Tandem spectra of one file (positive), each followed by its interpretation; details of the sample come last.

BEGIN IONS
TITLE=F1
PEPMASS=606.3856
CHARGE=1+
475.2911 3
447.2959 3
362.2083 9 C19H28N3O4+
345.2012 3
344.1971 27 C19H26N3O3+
317.1497 26 C17H21N2O4+
315.1326 7
303.1694 38
302.1580 4
301.1540 22 C17H21N2O3+
287.1392 4 C16H19N2O3+
249.1229 8 C13H17N2O3+
245.1863 8 C12H25N2O3+
231.1128 40 C13H15N2O2+
227.1757 8 C12H23N2O2+
221.1284 7 C12H17N2O2+
215.1397 4
199.1804 13 C11H23N2O+
187.1445 4
182.0813 3
180.1020 100 C10H14NO2+
176.1075 9 C11H14NO+
140.0684 3
124.0758 10 C7H10NO+
120.0808 30 C8H10N+
86.0965 79 C5H12N+
END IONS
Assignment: Ion C31H52N5O7+, likely [M+H]+ of C31H51N5O7; structure open. Retention time: 242 s.

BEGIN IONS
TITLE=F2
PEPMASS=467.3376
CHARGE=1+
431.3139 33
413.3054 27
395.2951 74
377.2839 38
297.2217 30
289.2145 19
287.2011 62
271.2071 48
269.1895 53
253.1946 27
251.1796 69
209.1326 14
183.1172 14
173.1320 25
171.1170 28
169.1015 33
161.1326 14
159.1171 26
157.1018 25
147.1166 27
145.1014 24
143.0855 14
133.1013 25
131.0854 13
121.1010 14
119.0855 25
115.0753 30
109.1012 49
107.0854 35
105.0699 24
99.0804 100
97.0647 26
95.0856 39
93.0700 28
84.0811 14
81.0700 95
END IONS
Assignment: Tentative formulas, best first: C28H43N4O2+ 0.46. Losses from the precursor: 3 H2O to 413.3054. Low-mass fragments fit 173.1320 C13H17+, 171.1170 C13H15+, 169.1015 C13H13+, 161.1326 C12H17+, 159.1171 C12H15+, 157.1018 C12H13+, 147.1166 C11H15+, 145.1014 C11H13+, 143.0855 C11H11+, 133.1013 C10H13+, 131.0854 C10H11+, 121.1010 C9H13+, 119.0855 C9H11+, 115.0753 C6H11O2+, 109.1012 C8H13+, 107.0854 C8H11+, 105.0699 C8H9+, 99.0804 C6H11O+, 97.0647 C6H9O+, 95.0856 C7H11+, 93.0700 C7H9+, 84.0811 C5H10N+, 81.0700 C6H9+. Retention time: 241 s.

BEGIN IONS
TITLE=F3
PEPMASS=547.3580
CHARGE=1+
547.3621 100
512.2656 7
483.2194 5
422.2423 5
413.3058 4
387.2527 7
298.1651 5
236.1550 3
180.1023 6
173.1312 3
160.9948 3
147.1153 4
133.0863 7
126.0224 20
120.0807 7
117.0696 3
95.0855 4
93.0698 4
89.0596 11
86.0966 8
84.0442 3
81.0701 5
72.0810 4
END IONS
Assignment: Low-mass fragments fit 133.0863 C6H13O3+, 120.0807 C8H10N+, 117.0696 C9H9+, 95.0855 C7H11+, 93.0698 C7H9+, 89.0596 C4H9O2+, 86.0966 C5H12N+, 84.0442 C4H6NO+, 81.0701 C6H9+, 72.0810 C4H10N+. Often a marker: 133.0863 (polyethylene glycol unit), 120.0807 (phenylalanine immonium), 89.0596 (polyethylene glycol unit); isomers are possible. Retention time: 242 s.

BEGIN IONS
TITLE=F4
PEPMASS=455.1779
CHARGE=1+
455.1791 100 C22H28N2NaO7+ (precursor)
447.3452 2
355.1618 2 C18H24N2NaO4+ (loss of C4H4O3)
327.1682 12 C17H24N2NaO3+ (loss of C5H4O4)
325.1541 2 C19H21N2O3+ (loss of C3H7NaO4)
317.0896 2 C16H15NO6+•
311.1364 8 C16H20N2NaO3+ (loss of C6H8O4)
262.2778 2
211.1460 2
199.1485 2 C15H19+
185.1327 2 C14H17+
180.1018 5 C10H14NO2+
173.1327 2 C13H17+
161.1325 3 C12H17+
159.1166 6 C12H15+
147.1165 2 C11H15+
145.1008 5 C11H13+
135.1167 3 C10H15+
133.1009 3 C10H13+
131.0857 2 C10H11+
121.1012 5 C9H13+
120.0805 2 C8H10N+
119.0855 3 C9H11+
110.0713 6
109.1011 2 C8H13+
107.0854 3 C8H11+
105.0698 5 C8H9+
97.0653 2 C6H9O+
95.0853 6 C7H11+
93.0698 6 C7H9+
86.0966 11 C5H12N+
83.0860 2 C6H11+
81.0700 7 C6H9+
72.0809 2 C4H10N+
70.0655 3 C4H8N+
69.0703 2 C5H9+
END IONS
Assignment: Best ion formula, uncertain: C22H28N2NaO7+. This ion alone may not settle the call. Retention time: 242 s.

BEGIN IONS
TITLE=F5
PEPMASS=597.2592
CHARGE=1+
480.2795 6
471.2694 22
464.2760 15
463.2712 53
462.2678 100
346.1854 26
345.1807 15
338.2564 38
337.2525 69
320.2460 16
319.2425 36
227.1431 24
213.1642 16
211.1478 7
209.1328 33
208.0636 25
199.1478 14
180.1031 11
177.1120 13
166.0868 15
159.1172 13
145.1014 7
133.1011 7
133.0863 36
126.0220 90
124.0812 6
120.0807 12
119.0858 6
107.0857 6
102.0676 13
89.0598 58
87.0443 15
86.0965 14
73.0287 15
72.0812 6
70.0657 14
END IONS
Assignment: Composition C26H46NO10S2+; not identified further. What was isolated is the M+1 isotope of that ion. Retention time: 245 s.

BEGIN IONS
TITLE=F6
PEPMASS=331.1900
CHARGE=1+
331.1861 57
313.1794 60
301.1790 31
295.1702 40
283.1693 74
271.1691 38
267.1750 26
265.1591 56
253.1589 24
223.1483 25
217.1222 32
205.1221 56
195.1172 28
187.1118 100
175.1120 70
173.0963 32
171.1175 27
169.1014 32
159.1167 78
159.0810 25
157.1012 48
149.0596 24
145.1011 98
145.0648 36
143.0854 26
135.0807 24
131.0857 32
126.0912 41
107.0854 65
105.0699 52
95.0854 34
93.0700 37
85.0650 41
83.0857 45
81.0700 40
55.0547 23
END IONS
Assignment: Losses from the precursor: H2O to 313.1794, CH2O to 301.1790, 2 H2O to 295.1702, C2H4O2 to 271.1691. Low-mass fragments fit 171.1175 C13H15+, 169.1014 C13H13+, 159.1167 C12H15+, 157.1012 C12H13+, 145.1011 C11H13+, 143.0854 C11H11+, 135.0807 C9H11O+, 131.0857 C10H11+, 126.0912 C7H12NO+, 107.0854 C8H11+, 105.0699 C8H9+, 95.0854 C7H11+, 93.0700 C7H9+, 85.0650 C5H9O+, 83.0857 C6H11+, 81.0700 C6H9+, 55.0547 C4H7+. Retention time: 242 s.

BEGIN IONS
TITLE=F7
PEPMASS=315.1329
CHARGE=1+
315.1337 100 C17H19N2O4+ (precursor)
297.2212 46
297.1876 8
297.1218 18
287.1385 20 C16H19N2O3+ (loss of CO)
283.1079 20 C16H15N2O3+ (loss of CH4O)
269.1282 20 C16H17N2O2+ (loss of CH2O2)
255.1138 24 C15H15N2O2+ (loss of C2H4O2)
253.1458 14
244.1393 27
243.1129 60 C14H15N2O2+ (loss of C3H4O2)
241.0977 23 C14H13N2O2+ (loss of C3H6O2)
237.1635 7
235.1357 14
227.1186 6 C14H15N2O+ (loss of C3H4O3)
197.1325 7 C15H17+ (loss of C2H2N2O4)
186.0912 28 C12H12NO+ (loss of C5H7NO3)
185.1328 14 C14H17+ (loss of C3H2N2O4)
171.1172 7 C13H15+ (loss of C4H4N2O4)
161.0712 12 C9H9N2O+ (loss of C8H10O3)
159.1168 14 C12H15+ (loss of C5H4N2O4)
157.1016 7 C12H13+ (loss of C5H6N2O4)
149.0595 34 C9H9O2+ (loss of C8H10N2O2)
147.1166 12 C11H15+ (loss of C6H4N2O4)
135.1168 7 C10H15+ (loss of C7H4N2O4)
133.1014 7 C10H13+ (loss of C7H6N2O4)
121.1013 6 C9H13+ (loss of C8H6N2O4)
119.0859 7 C9H11+ (loss of C8H8N2O4)
109.1015 7 C8H13+
109.0650 11 C7H9O+
107.0857 14 C8H11+
105.0699 14 C8H9+
95.0856 17 C7H11+
93.0699 6 C7H9+
85.0651 21 C5H9O+
81.0701 25 C6H9+
END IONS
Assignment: Ion C17H19N2O4+, likely [M+H]+ of C17H18N2O4; structure open. A better scan would help confirm this. Retention time: 243 s.

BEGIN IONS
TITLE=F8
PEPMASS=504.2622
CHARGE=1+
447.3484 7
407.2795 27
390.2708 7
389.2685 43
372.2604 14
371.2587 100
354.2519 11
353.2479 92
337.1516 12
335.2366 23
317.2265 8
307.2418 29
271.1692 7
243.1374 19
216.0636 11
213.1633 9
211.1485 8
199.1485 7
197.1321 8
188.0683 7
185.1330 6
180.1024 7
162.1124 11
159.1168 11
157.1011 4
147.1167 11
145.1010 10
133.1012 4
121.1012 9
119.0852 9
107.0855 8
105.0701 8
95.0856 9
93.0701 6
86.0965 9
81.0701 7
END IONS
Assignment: Ion C24H42NO8S+, likely [M+NH4]+ of C24H38O8S; structure open. Retention time: 244 s.

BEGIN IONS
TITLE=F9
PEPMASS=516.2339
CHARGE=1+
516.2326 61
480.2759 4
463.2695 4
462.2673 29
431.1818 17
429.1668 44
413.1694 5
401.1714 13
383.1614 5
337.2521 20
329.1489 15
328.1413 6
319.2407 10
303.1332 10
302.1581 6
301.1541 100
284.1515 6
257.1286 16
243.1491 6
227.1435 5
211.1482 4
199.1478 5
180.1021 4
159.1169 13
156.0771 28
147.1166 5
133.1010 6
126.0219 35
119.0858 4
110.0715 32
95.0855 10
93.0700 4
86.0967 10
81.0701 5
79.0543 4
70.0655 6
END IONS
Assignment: Tentative formulas, best first: C26H34N3O8+ 0.27. Low-mass fragments fit 159.1169 C12H15+, 147.1166 C11H15+, 133.1010 C10H13+, 110.0715 C5H8N3+, 95.0855 C7H11+, 86.0967 C5H12N+, 81.0701 C6H9+, 70.0655 C4H8N+. Often a marker: 110.0715 (histidine immonium); isomers are possible. Retention time: 243 s.

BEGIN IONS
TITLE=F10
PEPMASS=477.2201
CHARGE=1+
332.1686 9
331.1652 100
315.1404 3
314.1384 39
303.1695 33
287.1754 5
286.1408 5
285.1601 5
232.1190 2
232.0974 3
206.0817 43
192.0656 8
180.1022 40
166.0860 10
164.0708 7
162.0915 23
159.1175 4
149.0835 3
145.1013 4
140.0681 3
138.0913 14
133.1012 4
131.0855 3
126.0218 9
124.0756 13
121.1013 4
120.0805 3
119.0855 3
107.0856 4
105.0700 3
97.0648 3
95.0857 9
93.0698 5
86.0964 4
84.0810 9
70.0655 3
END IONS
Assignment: Low-mass fragments fit 138.0913 C8H12NO+, 124.0756 C7H10NO+, 95.0857 C7H11+, 84.0810 C5H10N+. Retention time: 240 s.

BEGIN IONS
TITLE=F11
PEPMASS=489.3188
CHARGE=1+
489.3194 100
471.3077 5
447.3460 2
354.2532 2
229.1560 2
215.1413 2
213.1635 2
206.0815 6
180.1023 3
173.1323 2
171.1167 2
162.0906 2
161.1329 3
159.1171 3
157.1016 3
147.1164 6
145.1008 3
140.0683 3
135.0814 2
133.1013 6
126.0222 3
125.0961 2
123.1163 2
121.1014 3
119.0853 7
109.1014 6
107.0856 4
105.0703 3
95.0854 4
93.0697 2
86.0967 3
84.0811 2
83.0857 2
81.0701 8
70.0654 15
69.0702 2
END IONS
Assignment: Tentative formulas, best first: C24H45N2O8+ 0.17. Losses from the precursor: H2O to 471.3077. Low-mass fragments fit 173.1323 C13H17+, 171.1167 C13H15+, 161.1329 C12H17+, 159.1171 C12H15+, 157.1016 C12H13+, 147.1164 C11H15+, 145.1008 C11H13+, 133.1013 C10H13+, 125.0961 C8H13O+, 123.1163 C9H15+, 121.1014 C9H13+, 119.0853 C9H11+, 109.1014 C8H13+, 107.0856 C8H11+, 105.0703 C8H9+, 95.0854 C7H11+, 93.0697 C7H9+, 86.0967 C5H12N+, 84.0811 C5H10N+, 83.0857 C6H11+, 81.0701 C6H9+, 70.0654 C4H8N+, 69.0702 C5H9+. Often a marker: 86.0967 (leucine or isoleucine immonium), 70.0654 (proline immonium); isomers are possible. Retention time: 243 s.

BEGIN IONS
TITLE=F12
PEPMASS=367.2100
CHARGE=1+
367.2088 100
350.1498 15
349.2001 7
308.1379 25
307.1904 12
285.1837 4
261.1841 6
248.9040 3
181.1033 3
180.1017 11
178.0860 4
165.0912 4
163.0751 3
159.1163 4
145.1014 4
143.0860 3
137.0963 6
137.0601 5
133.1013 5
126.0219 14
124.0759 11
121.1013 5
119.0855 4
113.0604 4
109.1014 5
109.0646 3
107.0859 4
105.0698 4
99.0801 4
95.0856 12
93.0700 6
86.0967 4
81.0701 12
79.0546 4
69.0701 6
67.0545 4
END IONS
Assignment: Losses from the precursor: H2O to 349.2001, C3H9N to 308.1379. Low-mass fragments fit 159.1163 C12H15+, 145.1014 C11H13+, 143.0860 C11H11+, 137.0963 C9H13O+, 137.0601 C8H9O2+, 133.1013 C10H13+, 124.0759 C7H10NO+, 121.1013 C9H13+, 119.0855 C9H11+, 113.0604 C6H9O2+, 109.1014 C8H13+, 107.0859 C8H11+, 105.0698 C8H9+, 95.0856 C7H11+, 93.0700 C7H9+, 86.0967 C5H12N+, 81.0701 C6H9+, 79.0546 C6H7+, 69.0701 C5H9+, 67.0545 C5H7+. Often a marker: 86.0967 (leucine or isoleucine immonium); isomers are possible. Retention time: 244 s.

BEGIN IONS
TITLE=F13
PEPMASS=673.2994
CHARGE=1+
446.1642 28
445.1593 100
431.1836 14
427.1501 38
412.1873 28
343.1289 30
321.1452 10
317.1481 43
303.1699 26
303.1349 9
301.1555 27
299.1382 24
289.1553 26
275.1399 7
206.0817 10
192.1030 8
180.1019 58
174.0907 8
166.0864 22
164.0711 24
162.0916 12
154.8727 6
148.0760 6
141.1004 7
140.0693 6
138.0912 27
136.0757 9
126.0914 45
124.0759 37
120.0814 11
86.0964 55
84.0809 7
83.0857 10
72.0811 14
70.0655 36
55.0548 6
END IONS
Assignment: Low-mass fragments fit 136.0757 C8H10NO+, 126.0914 C7H12NO+, 124.0759 C7H10NO+, 120.0814 C8H10N+, 86.0964 C5H12N+, 84.0809 C5H10N+, 83.0857 C6H11+, 72.0811 C4H10N+, 70.0655 C4H8N+, 55.0548 C4H7+. Often a marker: 86.0964 (leucine or isoleucine immonium), 70.0655 (proline immonium); isomers are possible. Retention time: 243 s.

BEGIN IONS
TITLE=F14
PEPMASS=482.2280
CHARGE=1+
482.2287 18 C26H32N3O6+ (precursor)
464.2176 2
454.2348 5 C25H32N3O5+ (loss of CO)
360.1642 12
359.1603 100 C19H23N2O5+ (loss of C7H9NO)
358.1528 63 C19H22N2O5+•
357.1447 4
341.1501 3
332.1694 2
331.1645 20 C18H23N2O4+ (loss of C8H9NO2)
330.1574 24 C18H22N2O4+•
329.1499 5 C18H21N2O4+ (loss of C8H11NO2)
313.1557 4
299.1384 14 C17H19N2O3+ (loss of C9H13NO3)
285.1219 4
281.1284 2
271.1438 12 C16H19N2O2+
253.1339 2
226.1093 3
180.1019 6 C10H14NO2+
166.0869 3
164.0702 3
152.0708 7 C8H10NO2+
135.0682 6
126.0221 3
124.0759 6 C7H10NO+
120.0808 3
86.0965 3
END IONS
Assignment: Ion C26H32N3O6+, likely [M+H]+ of C26H31N3O6; structure open. Retention time: 245 s.

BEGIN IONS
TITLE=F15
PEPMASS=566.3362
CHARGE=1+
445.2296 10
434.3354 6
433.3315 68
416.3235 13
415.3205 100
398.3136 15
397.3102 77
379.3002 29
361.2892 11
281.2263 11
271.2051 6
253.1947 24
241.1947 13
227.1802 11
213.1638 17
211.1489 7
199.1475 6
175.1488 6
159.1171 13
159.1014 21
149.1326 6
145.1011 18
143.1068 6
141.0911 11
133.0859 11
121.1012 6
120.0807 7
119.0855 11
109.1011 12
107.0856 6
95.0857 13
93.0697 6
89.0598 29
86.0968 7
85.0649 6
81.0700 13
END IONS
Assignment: Best ion formula, uncertain: C27H52NO9S+. Retention time: 243 s.
